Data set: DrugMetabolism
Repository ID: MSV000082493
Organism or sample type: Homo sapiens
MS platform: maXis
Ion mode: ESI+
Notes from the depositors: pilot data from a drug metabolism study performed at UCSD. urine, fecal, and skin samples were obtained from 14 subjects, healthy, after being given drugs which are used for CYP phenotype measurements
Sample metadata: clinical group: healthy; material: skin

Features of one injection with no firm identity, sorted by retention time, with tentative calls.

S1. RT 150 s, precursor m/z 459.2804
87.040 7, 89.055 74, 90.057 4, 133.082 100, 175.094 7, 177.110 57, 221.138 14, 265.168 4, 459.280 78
The ion is C20H43O11+. A better scan would help confirm this. Much of the strong signal is not assigned to this ion.

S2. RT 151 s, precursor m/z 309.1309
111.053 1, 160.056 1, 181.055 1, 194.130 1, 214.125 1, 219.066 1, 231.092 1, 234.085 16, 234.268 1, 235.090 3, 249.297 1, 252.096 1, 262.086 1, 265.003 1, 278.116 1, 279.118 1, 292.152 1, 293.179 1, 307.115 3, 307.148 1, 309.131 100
Ion formula probably C14H22NaO6+.
Ranked candidates for C14H22O6 [M+Na]+: COc1cc(CCCO)cc(OC)c1OC(CO)CO, p=0.19; none of these, p=0.81

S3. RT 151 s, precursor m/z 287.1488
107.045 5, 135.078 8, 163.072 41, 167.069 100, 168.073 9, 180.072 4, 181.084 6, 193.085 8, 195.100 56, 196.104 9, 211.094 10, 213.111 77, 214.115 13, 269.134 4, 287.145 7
Fragments: 213.111 C11H17O4+, 167.069 C9H11O3+. [M+H]+ of C14H22O6; best candidate, uncertain: COc1cc(CCCO)cc(OC)c1OC(CO)CO. Class: Benzene and substituted derivatives.
Ranked candidates for C14H22O6 [M+H]+: COc1cc(CCCO)cc(OC)c1OC(CO)CO, p=0.64; none of these, p=0.36

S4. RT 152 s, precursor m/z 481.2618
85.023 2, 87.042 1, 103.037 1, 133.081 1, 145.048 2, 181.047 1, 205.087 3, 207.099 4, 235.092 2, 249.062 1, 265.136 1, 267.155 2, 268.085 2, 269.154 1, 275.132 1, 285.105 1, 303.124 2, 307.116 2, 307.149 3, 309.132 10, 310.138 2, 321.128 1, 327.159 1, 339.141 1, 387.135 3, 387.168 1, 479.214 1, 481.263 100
Ion formula probably C20H42NaO11+. Another ion of the same compound would help confirm this.

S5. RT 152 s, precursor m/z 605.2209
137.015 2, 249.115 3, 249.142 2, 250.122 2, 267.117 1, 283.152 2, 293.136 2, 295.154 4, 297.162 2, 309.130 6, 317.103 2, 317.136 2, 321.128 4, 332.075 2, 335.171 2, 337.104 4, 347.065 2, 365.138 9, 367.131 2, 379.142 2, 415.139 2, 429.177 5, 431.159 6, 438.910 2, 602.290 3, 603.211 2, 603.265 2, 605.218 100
[M+Na]+ of C28H38O13; a weak lead is Lyoniresinol 9'-glucoside, COc1cc(C2c3c(cc(OC)c(O)c3OC)CC(CO)C2COC2OC(CO)C(O)C(O)C2O)cc(OC)c1O or something close to it. A better scan would help confirm this.
Ranked candidates for C28H38O13 [M+Na]+: Lyoniresinol 9'-glucoside, COc1cc(C2c3c(cc(OC)c(O)c3OC)CC(CO)C2COC2OC(CO)C(O)C(O)C2O)cc(OC)c1O, p=0.53; none of these, p=0.47

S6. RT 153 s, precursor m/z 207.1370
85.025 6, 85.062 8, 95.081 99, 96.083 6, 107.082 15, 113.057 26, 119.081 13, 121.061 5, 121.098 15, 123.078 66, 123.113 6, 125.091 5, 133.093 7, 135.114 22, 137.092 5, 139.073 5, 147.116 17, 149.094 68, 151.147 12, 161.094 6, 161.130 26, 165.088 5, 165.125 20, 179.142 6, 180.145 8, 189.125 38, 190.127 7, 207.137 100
Neutral losses: H2O to 189.125, C2H2O to 165.125, CH2O2 to 161.130, C2H4O2 to 147.116. Ion formula probably C13H19O2+. A better scan would help confirm this. Much of the strong signal is not assigned to this ion.

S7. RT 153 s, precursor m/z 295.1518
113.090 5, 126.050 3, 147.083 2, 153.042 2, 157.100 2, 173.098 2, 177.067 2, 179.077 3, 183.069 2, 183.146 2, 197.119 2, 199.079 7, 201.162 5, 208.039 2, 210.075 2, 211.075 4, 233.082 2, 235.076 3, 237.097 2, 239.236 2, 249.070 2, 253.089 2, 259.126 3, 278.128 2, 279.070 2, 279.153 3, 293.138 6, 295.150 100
Ion formula probably C11H23N2O7+. The call may need more than this one scan.

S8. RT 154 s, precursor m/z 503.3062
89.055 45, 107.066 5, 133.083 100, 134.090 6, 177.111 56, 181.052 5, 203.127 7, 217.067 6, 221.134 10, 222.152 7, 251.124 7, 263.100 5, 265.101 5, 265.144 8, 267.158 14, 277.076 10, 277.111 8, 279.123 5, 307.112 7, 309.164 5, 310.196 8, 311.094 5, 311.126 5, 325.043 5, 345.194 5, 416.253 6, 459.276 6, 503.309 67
Peaks explained: 459.276 C20H43O11+, 277.076 C7H17O11+, 267.158 C15H23O4+, 265.144 C15H21O4+, 203.127 C10H19O4+, 177.111 C8H17O4+. Ion formula probably C22H47O12+.
